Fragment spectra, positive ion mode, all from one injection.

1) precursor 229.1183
60.0444 : 5% C2H6NO+
72.0806 : 5% C4H10N+
82.0651 : 30% C5H8N+
83.0492 : 7% C5H7O+
95.0856 : 5% C7H11+
109.0761 : 13% C6H9N2+
110.0600 : 79% C6H8NO+
111.0440 : 5% C6H7O2+
127.0865 : 28% C6H11N2O+
128.0704 : 25% C6H10NO2+
133.1013 : 5%
151.0867 : 49% C8H11N2O+
151.1120 : 5%
152.0705 : 46% C8H10NO2+
169.0971 : 99% C8H13N2O2+
183.1018 : 5%
187.1079 : 7% C8H15N2O3+
193.0970 : 5% C10H13N2O2+
202.0777 : 100%
203.0849 : 23%
211.1077 : 84% C10H15N2O3+
229.1192 : 51% C10H17N2O4+ (precursor)
Call: Composition C10H17N2O4+; not identified further. (p = 1.00). Retention 1.6 min.
Ranked candidates for C10H18N2O5 [M+H-H2O]+: CC(=O)NC1C(O)OC(C)C(O)C1NC(C)=O (0.05) | 2,4-diacetamido-2,4,6-trideoxy-altrose, CC(=O)NC1C(C)OC(O)C(NC(C)=O)C1O (0.05) | not listed (0.90)

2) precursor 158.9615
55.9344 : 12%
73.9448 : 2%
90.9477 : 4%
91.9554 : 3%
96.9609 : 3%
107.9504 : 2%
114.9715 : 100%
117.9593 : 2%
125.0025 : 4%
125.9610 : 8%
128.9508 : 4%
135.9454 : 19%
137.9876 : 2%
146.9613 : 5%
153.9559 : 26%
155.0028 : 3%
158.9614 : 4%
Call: Reads as inorganic or metal-containing ion. (p = 0.80). Retention 1.5 min.

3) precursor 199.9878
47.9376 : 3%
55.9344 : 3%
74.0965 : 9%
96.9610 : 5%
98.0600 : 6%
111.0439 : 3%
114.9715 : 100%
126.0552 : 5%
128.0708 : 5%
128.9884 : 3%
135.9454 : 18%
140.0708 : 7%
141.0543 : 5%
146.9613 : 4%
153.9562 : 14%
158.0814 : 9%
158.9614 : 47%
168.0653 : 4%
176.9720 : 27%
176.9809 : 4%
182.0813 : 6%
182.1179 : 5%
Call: Likely iron adduct ion: FeC5H8N2O3+. (p = 0.91). Retention 1.6 min.

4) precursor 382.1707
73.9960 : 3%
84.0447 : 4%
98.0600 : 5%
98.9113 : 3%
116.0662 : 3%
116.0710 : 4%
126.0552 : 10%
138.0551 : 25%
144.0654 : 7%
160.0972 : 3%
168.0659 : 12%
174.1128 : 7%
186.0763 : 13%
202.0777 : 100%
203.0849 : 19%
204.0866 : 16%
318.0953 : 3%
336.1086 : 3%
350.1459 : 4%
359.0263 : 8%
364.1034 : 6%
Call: Tentative composition C15H28NO10+. Some main peaks are unassigned, so the spectrum may be mixed. Retention 1.5 min.

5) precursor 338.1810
57.9843 : 3%
58.0652 : 4%
70.0653 : 3%
74.0600 : 34% C3H8NO+
84.0445 : 4%
85.0283 : 3%
86.8787 : 3%
87.0441 : 5% C4H7O2+
98.0600 : 12% C5H8NO+
102.0551 : 9% C4H8NO2+
116.0705 : 3%
118.0862 : 56% C5H12NO2+
130.0864 : 4%
142.0864 : 12% C7H12NO2+
160.0969 : 94% C7H14NO3+
202.0777 : 100%
203.0851 : 18%
292.0813 : 4%
306.1548 : 36% C13H24NO7+
320.1709 : 4%
321.1088 : 4%
338.1805 : 31% C14H28NO8+ (precursor)
Call: C14H28NO8+; most likely C14H27NO8 as [M+H]+. No structure assigned. Likely class: Organooxygen compounds. (p = 0.79). Retention 1.6 min.

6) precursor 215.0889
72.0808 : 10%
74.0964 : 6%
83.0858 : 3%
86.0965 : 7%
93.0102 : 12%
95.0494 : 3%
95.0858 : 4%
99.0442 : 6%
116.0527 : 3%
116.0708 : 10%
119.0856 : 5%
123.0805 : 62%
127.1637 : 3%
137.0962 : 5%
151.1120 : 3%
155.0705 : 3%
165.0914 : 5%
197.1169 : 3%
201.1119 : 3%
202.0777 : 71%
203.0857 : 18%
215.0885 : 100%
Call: Tentative composition C8H16NaO5+. The call may need more than this one scan. Retention 1.6 min.

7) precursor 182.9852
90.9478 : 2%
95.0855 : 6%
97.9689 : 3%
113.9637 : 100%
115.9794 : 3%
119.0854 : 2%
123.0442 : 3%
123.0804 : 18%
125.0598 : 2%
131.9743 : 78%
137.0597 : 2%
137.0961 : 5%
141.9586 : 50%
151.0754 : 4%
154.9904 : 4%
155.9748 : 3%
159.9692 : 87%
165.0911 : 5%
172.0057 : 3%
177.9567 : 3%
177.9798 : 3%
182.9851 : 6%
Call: Reads as inorganic or metal-containing ion. A better scan would help confirm this. (p = 0.78). Retention 1.6 min.

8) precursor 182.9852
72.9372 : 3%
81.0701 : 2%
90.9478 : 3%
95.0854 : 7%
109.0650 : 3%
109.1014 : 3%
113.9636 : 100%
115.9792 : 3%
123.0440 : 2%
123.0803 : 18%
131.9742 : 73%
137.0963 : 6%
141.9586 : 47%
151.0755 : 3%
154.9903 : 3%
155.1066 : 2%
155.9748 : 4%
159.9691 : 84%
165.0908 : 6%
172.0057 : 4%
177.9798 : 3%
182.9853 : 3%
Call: Reads as inorganic or metal-containing ion. A better scan would help confirm this. (p = 0.78). Retention 1.5 min.

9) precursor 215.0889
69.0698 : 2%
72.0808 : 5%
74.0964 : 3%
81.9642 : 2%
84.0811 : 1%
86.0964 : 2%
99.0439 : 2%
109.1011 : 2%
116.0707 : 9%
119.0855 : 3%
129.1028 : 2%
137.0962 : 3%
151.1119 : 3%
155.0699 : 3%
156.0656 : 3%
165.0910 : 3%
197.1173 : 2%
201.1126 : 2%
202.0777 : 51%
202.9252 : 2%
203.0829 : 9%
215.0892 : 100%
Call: By mass alone: 156.0656 C7H10NO3+, 72.0808 C4H10N+. Retention 1.5 min.

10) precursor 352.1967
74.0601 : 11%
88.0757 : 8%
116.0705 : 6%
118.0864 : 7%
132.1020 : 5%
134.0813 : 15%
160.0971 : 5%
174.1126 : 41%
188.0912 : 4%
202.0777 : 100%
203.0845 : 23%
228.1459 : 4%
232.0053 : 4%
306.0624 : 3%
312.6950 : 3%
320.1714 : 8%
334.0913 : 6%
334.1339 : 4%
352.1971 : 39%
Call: C15H30NO8+; most likely C15H29NO8 as [M+H]+. No structure assigned. Retention 1.5 min.

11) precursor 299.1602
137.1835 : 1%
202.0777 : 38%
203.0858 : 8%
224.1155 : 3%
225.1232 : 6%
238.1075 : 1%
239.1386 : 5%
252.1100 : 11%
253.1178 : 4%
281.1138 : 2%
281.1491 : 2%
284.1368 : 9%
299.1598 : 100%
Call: Mass differences fit C2H6O to 253.1178, C2H4O2 to 239.1386. Retention 1.6 min.

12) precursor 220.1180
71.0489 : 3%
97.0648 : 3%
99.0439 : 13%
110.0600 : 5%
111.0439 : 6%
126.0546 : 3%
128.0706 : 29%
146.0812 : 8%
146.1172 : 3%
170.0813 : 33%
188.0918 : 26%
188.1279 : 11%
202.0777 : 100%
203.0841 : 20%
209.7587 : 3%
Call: Composition C9H18NO5+; not identified further. A better scan would help confirm this. Retention 1.5 min.

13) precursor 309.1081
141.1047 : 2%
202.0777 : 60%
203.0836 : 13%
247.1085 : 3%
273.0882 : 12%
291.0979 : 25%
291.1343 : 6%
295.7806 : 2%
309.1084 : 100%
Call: Tentative composition C14H17N2O6+. The call may need more than this one scan. Retention 1.5 min.

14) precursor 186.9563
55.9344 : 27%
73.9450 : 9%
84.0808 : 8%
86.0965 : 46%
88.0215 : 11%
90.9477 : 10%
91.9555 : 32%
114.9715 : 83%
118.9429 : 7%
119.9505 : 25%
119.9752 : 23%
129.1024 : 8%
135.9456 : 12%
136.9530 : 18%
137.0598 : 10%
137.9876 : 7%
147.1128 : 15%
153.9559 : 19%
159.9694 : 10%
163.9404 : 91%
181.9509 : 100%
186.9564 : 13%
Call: Reads as inorganic or metal-containing ion. (p = 0.80). Retention 1.6 min.

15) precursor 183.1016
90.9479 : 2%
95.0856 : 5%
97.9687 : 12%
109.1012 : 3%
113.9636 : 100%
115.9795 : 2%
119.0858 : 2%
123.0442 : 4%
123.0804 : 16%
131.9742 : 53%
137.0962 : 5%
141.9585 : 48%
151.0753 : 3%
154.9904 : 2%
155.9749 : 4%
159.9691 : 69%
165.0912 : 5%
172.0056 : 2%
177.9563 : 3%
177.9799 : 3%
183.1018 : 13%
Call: Reads as inorganic or metal-containing ion. A better scan would help confirm this. (p = 0.78). Retention 1.5 min.

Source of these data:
Listed for the study as a whole: Synechococcus, environmental samples
Acquired on: Orbitrap Exploris 480
Preparation in this study: Seawater DOM extracted by PPL SPE, mixed with Synechococcus methanol extract, redissolved in 50% methanol. Hypersil Gold C18 column, water/acetonitrile with 0.1% formic acid gradient, Orbitrap Exploris 480, HESI positive mode, MS2 DDA.
Sample metadata: material: marine DOM extract only; method: Pos mode, MS2, Orbitrap Exploris 480, C18
Title: DOM Interlab Ring Trial LCMS - Lab 26
